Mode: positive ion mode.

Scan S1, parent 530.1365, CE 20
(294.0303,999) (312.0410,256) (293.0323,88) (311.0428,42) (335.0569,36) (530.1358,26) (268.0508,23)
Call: No confident formula. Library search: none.

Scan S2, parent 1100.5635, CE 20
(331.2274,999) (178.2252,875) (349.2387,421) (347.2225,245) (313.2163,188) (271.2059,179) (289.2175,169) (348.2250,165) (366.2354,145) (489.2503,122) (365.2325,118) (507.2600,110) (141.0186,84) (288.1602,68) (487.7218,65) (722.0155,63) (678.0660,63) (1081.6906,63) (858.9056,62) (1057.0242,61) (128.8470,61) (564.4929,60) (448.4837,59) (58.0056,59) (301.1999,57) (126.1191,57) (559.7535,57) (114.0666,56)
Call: Fragments with one fitting formula: 141.0186 C6H5O4+, 114.0666 C4H8N3O+. No confident formula. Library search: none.

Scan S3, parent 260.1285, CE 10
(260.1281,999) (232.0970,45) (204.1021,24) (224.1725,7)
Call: Ion C15H18NO3+, likely [M+H]+ of C15H17NO3; structure open. Confidence 0.89.
Assigned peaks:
204.1021: C12H14NO2+
232.0970: C13H14NO3+
260.1281: C15H18NO3+ (precursor)

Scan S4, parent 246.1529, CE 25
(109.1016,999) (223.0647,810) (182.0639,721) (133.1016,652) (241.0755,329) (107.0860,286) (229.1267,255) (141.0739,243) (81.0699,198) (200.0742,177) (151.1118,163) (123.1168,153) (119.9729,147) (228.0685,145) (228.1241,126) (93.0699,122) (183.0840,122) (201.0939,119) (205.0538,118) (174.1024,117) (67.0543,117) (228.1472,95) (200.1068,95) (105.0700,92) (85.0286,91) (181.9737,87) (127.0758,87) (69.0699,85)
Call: Composition C12H24NO2S+; not identified further. A better scan would help confirm this. Confidence 0.95.
Assigned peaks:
67.0543: C5H7+
69.0699: C5H9+
81.0699: C6H9+
85.0286: C4H5O2+
93.0699: C7H9+
105.0700: C8H9+
107.0860: C8H11+
109.1016: C8H13+
123.1168: C9H15+
127.0758: C7H11O2+
133.1016: C10H13+
141.0739: C8H13S+
151.1118: C10H15O+
183.0840: C10H15OS+
201.0939: C10H17O2S+
229.1267: C12H21O2S+

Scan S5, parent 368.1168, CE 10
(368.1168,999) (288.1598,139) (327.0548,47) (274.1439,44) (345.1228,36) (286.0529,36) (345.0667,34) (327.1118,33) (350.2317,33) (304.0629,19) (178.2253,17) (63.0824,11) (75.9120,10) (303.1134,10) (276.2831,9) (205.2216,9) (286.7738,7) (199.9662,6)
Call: Composition C17H22NO6S+; not identified further. A better scan would help confirm this.

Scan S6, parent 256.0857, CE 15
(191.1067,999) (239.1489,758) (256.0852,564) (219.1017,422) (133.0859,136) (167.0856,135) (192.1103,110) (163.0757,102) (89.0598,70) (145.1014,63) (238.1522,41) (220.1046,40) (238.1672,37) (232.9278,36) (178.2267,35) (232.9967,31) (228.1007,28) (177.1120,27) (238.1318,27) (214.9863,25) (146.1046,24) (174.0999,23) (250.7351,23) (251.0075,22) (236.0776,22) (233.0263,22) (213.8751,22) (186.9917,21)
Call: Fragments with one fitting formula: 133.0859 C6H13O3+, 89.0598 C4H9O2+. No confident formula. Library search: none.

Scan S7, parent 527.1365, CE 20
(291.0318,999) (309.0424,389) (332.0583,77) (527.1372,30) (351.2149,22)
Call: Formula candidates: C19H31N2O11S2+ (score 0.28, explains 94%). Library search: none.

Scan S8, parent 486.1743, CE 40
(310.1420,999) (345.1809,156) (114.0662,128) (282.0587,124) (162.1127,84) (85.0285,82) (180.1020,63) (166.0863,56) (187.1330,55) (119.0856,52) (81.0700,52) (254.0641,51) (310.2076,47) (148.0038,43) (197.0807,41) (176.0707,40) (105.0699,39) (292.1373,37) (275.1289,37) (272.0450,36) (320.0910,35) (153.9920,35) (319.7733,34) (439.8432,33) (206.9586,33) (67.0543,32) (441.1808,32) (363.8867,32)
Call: Ion C23H29NNaO9+, likely [M+Na]+ of C23H29NO9; structure open. Another ion of the same compound would help confirm this. Confidence 0.90.
Assigned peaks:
81.0700: C6H9+
85.0285: C4H5O2+
119.0856: C9H11+
162.1127: C7H16NO3+
166.0863: C9H12NO2+
176.0707: C10H10NO2+
180.1020: C10H14NO2+
187.1330: C10H19O3+
197.0807: C10H13O4+
254.0641: C9H13NNaO6+
282.0587: C10H13NNaO7+
310.1420: C17H21NNaO3+

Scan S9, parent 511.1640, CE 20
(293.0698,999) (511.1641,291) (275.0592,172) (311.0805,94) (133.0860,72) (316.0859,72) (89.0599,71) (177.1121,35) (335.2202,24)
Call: Fragments with one fitting formula: 133.0860 C6H13O3+, 89.0599 C4H9O2+. No confident formula. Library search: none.

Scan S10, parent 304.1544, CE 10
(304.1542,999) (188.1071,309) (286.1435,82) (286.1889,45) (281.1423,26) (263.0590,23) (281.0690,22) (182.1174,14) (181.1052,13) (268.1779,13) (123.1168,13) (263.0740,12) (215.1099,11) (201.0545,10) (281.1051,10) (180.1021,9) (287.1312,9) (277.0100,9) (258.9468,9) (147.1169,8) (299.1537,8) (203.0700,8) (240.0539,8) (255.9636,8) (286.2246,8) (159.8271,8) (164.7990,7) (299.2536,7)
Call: Ion C17H22NO4+, likely [M+H]+ of C17H21NO4; structure open. Confidence 0.81.
Assigned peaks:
123.1168: C9H15+
182.1174: C10H16NO2+
188.1071: C12H14NO+
286.1435: C17H20NO3+
304.1542: C17H22NO4+ (precursor)

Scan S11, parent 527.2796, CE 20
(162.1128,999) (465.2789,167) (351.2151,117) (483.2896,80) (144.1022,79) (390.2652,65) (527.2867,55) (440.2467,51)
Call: Fragments with one fitting formula: 162.1128 C7H16NO3+, 144.1022 C7H14NO2+. Formula candidates: C26H43N2O7S+ (score 0.49, explains 93%). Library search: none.

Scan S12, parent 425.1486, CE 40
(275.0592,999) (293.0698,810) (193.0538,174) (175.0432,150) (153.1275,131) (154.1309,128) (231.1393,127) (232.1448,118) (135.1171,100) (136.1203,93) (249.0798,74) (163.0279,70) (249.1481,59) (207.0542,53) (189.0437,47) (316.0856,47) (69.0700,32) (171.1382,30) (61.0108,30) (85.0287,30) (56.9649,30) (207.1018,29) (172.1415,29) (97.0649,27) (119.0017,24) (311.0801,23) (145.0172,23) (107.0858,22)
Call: Fragments with one fitting formula: 153.1275 C10H17O+, 135.1171 C10H15+. No confident formula. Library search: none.

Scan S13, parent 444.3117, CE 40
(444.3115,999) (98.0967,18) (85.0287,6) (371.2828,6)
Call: Ion formula probably C27H42NO4+. Confidence 0.66.
Assigned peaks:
85.0287: C4H5O2+
98.0967: C6H12N+
371.2828: C24H37NO2+•
444.3115: C27H42NO4+ (precursor)

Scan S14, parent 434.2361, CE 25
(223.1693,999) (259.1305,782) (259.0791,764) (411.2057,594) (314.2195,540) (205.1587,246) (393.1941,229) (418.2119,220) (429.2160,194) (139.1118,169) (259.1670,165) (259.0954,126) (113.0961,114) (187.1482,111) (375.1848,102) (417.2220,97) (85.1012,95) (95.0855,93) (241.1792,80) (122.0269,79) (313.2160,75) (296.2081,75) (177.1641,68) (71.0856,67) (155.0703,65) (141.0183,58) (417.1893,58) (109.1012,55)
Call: Fragments with one fitting formula: 155.0703 C8H11O3+, 141.0183 C6H5O4+, 139.1118 C9H15O+, 113.0961 C7H13O+, 109.1012 C8H13+, 95.0855 C7H11+, 85.1012 C6H13+, 71.0856 C5H11+. No confident formula. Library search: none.

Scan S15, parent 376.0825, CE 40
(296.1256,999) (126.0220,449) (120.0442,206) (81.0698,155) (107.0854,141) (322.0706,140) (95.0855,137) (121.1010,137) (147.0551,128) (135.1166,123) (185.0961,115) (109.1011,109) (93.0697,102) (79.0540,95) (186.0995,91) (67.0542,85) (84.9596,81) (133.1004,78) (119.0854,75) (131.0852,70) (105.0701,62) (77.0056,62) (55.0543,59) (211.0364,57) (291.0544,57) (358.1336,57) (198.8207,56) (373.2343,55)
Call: Precursor loses SO3 to 296.1256. Fragments with one fitting formula: 147.0551 C8H7N2O+, 135.1166 C10H15+, 121.1010 C9H13+, 120.0442 C7H6NO+, 119.0854 C9H11+, 109.1011 C8H13+, 107.0854 C8H11+, 105.0701 C8H9+, 95.0855 C7H11+, 93.0697 C7H9+, 81.0698 C6H9+, 79.0540 C6H7+, 67.0542 C5H7+, 55.0543 C4H7+. No confident formula. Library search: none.

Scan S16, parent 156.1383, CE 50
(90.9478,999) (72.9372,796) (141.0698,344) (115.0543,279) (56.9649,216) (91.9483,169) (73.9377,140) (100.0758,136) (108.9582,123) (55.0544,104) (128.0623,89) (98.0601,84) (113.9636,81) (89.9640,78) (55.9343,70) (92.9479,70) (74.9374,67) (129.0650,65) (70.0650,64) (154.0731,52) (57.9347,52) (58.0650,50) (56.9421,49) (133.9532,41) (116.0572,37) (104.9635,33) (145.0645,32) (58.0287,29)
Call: Composition C9H18NO+; not identified further. Possibly formed in the source. Much of the strong signal is not assigned to this ion.

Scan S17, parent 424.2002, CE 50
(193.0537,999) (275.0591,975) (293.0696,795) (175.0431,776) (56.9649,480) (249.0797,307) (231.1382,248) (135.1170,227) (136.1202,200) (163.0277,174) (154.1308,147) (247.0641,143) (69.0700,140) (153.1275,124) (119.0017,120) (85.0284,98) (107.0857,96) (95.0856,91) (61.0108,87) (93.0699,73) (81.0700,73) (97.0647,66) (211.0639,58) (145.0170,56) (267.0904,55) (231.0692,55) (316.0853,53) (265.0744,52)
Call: Fragments with one fitting formula: 153.1275 C10H17O+, 135.1170 C10H15+, 107.0857 C8H11+, 97.0647 C6H9O+, 95.0856 C7H11+, 93.0699 C7H9+, 85.0284 C4H5O2+, 81.0700 C6H9+, 69.0700 C5H9+. Formula candidates: C18H34NO8S+ (score 0.13, explains 68%). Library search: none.

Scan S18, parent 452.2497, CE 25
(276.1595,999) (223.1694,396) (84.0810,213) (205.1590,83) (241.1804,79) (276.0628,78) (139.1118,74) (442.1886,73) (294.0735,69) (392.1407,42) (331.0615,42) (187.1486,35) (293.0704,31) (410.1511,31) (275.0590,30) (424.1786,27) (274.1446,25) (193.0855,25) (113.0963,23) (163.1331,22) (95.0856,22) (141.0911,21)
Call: Composition C20H38NO10+; not identified further. Another ion of the same compound would help confirm this.

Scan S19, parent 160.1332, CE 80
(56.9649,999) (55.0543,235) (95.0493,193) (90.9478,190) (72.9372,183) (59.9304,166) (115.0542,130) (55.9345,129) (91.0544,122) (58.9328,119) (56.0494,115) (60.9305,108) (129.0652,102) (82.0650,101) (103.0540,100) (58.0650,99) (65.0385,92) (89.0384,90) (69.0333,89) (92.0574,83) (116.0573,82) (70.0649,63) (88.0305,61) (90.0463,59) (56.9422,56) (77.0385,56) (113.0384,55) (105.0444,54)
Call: Ion formula probably C8H18NO2+. Possibly formed in the source. Much of the strong signal is not assigned to this ion.

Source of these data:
Source given for the study: Homo sapiens
Title: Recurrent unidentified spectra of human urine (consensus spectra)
